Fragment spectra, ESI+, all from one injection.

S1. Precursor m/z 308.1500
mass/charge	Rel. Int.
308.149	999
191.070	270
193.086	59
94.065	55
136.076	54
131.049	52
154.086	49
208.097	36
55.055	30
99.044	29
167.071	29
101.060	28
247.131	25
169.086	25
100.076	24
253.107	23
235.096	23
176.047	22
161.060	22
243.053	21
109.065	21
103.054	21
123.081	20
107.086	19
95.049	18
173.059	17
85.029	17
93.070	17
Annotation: Ion formula probably C16H22NO5+. Estimated probability 0.77. RT = 2.1 min.
Peak assignments: 308.149: C16H22NO5+ (precursor) | 253.107: C13H17O5+ (loss of C3H5N) | 235.096: C13H15O4+ (loss of C3H7NO) | 208.097: C11H14NO3+ | 193.086: C11H13O3+ | 191.070: C11H11O3+ | 173.059: C11H9O2+ | 169.086: C9H13O3+ | 167.071: C9H11O3+ | 161.060: C10H9O2+ | 154.086: C8H12NO2+ | 136.076: C8H10NO+ | 131.049: C9H7O+ | 109.065: C7H9O+ | 107.086: C8H11+ | 103.054: C8H7+ | 101.060: C5H9O2+ | 100.076: C5H10NO+ | 99.044: C5H7O2+ | 95.049: C6H7O+ | 94.065: C6H8N+ | 93.070: C7H9+ | 85.029: C4H5O2+ | 55.055: C4H7+

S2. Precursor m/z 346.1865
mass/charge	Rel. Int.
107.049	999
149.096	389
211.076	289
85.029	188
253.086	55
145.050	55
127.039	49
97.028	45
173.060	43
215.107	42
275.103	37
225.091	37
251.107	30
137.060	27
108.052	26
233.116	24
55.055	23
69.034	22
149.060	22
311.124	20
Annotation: Tentatively Rhododendrin, CC(CCc1ccc(O)cc1)OC1OC(CO)C(O)C(O)C1O or a related isomer (C16H24O7, [M+NH4]+). Class: Fatty Acyls. Estimated probability 0.68. RT = 2.1 min.
Possible structures for C16H24O7 [M+NH4]+ (probability): Rhododendrin, CC(CCc1ccc(O)cc1)OC1OC(CO)C(O)C(O)C1O: 0.68 | CC(O)CCc1ccc(OC2OC(CO)C(O)C(O)C2O)cc1: 0.06 | not listed: 0.26
Peak assignments: 215.107: C14H15O2+ | 173.060: C11H9O2+ | 145.050: C6H9O4+ | 127.039: C6H7O3+ | 107.049: C7H7O+ | 97.028: C5H5O2+ | 85.029: C4H5O2+

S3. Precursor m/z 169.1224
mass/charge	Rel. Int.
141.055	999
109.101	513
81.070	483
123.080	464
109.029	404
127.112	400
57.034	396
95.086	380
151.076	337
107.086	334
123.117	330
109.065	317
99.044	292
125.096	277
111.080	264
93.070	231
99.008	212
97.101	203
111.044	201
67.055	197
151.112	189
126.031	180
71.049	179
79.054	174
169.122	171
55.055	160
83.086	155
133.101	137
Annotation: C10H17O2+; most likely C10H16O2 as [M+H]+. No structure assigned. Estimated probability 0.92. RT = 2.2 min.
Peak assignments: 169.122: C10H17O2+ (precursor) | 151.112: C10H15O+ (loss of H2O) | 127.112: C8H15O+ (loss of C2H2O) | 123.117: C9H15+ (loss of CH2O2) | 111.080: C7H11O+ (loss of C3H6O) | 111.044: C6H7O2+ (loss of C4H10) | 109.101: C8H13+ (loss of C2H4O2) | 109.065: C7H9O+ (loss of C3H8O) | 107.086: C8H11+ (loss of C2H6O2) | 99.044: C5H7O2+ (loss of C5H10) | 97.101: C7H13+ (loss of C3H4O2) | 95.086: C7H11+ (loss of C3H6O2) | 93.070: C7H9+ (loss of C3H8O2) | 83.086: C6H11+ (loss of C4H6O2) | 81.070: C6H9+ (loss of C4H8O2) | 79.054: C6H7+ (loss of C4H10O2) | 71.049: C4H7O+ (loss of C6H10O) | 67.055: C5H7+ | 57.034: C3H5O+ | 55.055: C4H7+

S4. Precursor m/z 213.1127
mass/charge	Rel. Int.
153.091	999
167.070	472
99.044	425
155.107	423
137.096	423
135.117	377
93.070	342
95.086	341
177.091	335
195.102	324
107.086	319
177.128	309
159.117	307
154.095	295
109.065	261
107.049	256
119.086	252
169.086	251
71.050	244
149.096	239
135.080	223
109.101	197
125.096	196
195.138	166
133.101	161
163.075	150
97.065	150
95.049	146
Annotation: C11H17O4+; most likely C11H16O4 as [M+H]+. No structure assigned. A better scan would help confirm this. Estimated probability 0.89. RT = 2.2 min.
Peak assignments: 195.102: C11H15O3+ (loss of H2O) | 177.091: C11H13O2+ (loss of 2 H2O) | 169.086: C9H13O3+ (loss of C2H4O) | 167.070: C9H11O3+ (loss of C2H6O) | 163.075: C10H11O2+ (loss of CH6O2) | 155.107: C9H15O2+ (loss of C2H2O2) | 153.091: C9H13O2+ (loss of C2H4O2) | 137.096: C9H13O+ (loss of C2H4O3) | 135.117: C10H15+ (loss of CH2O4) | 119.086: C9H11+ (loss of C2H6O4) | 109.101: C8H13+ | 109.065: C7H9O+ | 107.086: C8H11+ | 107.049: C7H7O+ | 99.044: C5H7O2+ | 97.065: C6H9O+ | 95.086: C7H11+ | 95.049: C6H7O+ | 93.070: C7H9+ | 71.050: C4H7O+

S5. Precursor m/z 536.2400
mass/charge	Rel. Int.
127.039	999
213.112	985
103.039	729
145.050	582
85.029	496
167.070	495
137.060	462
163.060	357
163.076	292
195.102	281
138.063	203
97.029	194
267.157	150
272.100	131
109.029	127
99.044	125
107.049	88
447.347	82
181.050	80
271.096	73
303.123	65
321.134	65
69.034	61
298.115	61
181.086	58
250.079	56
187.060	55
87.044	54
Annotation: Tentatively COc1cc(C(O)C(CO)Oc2ccc(C(O)C(CO)c3ccc(O)c(OC)c3)cc2OC)ccc1O or a related isomer (C27H32O10, [M+NH4]+). What was isolated is the M+2 isotope of that ion. Estimated probability 0.50. RT = 2.2 min

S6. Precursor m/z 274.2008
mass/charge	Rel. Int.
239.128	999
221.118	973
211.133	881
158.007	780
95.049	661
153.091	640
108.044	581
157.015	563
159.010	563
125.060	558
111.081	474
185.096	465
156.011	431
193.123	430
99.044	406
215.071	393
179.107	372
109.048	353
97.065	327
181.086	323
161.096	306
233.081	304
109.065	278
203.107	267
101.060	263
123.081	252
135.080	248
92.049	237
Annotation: C14H28NO4+; most likely C14H27NO4 as [M+H]+. No structure assigned. A better scan would help confirm this. Estimated probability 0.76. RT = 2.2 min.
Peak assignments: 211.133: C12H19O3+ (loss of C2H9NO) | 193.123: C12H17O2+ (loss of C2H11NO2) | 179.107: C11H15O2+ (loss of C3H13NO2) | 161.096: C11H13O+ | 125.060: C7H9O2+ | 111.081: C7H11O+ | 109.065: C7H9O+ | 108.044: C6H6NO+ | 101.060: C5H9O2+ | 99.044: C5H7O2+ | 97.065: C6H9O+ | 95.049: C6H7O+ | 92.049: C6H6N+

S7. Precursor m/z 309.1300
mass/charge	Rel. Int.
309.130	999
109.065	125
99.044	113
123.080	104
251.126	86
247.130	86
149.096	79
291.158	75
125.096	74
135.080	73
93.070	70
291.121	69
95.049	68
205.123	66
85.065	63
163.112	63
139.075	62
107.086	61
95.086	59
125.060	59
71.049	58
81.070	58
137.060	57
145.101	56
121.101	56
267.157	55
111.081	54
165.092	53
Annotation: C14H22NaO6+; most likely C14H22O6 as [M+Na]+. No structure assigned. A better scan would help confirm this. Estimated probability 0.89. RT = 2.2 min.
Possible structures for C14H22O6 [M+Na]+ (probability): COc1cc(CCCO)cc(OC)c1OC(CO)CO: 0.42 | not listed: 0.58
Peak assignments: 309.130: C14H22NaO6+ (precursor) | 291.121: C14H20NaO5+ (loss of H2O) | 251.126: C12H20NaO4+ (loss of C2H2O2) | 247.130: C13H20NaO3+ (loss of CH2O3) | 205.123: C13H17O2+ | 165.092: C10H13O2+ | 163.112: C11H15O+ | 145.101: C11H13+ | 139.075: C8H11O2+ | 137.060: C8H9O2+ | 125.060: C7H9O2+ | 111.081: C7H11O+ | 109.065: C7H9O+ | 107.086: C8H11+ | 99.044: C5H7O2+ | 95.086: C7H11+ | 95.049: C6H7O+ | 93.070: C7H9+ | 85.065: C5H9O+ | 81.070: C6H9+ | 71.049: C4H7O+

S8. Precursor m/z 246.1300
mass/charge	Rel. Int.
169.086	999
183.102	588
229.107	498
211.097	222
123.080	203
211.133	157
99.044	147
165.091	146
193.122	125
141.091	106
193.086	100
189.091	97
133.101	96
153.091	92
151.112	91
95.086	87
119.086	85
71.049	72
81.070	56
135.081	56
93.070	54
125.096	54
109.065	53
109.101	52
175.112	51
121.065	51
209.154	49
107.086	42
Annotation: By mass alone: 119.086 C9H11+, 109.101 C8H13+, 95.086 C7H11+, 93.070 C7H9+, 81.070 C6H9+. RT = 2.2 min

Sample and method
Species: Homo sapiens
MS platform: Q Exactive
This injection: method: C18 positive ESI, Q Exactive; material: oral cavity; extract: ethanol-water (9:1); clinical group: healthy
Data set: Amerindians UrbanizationGradient
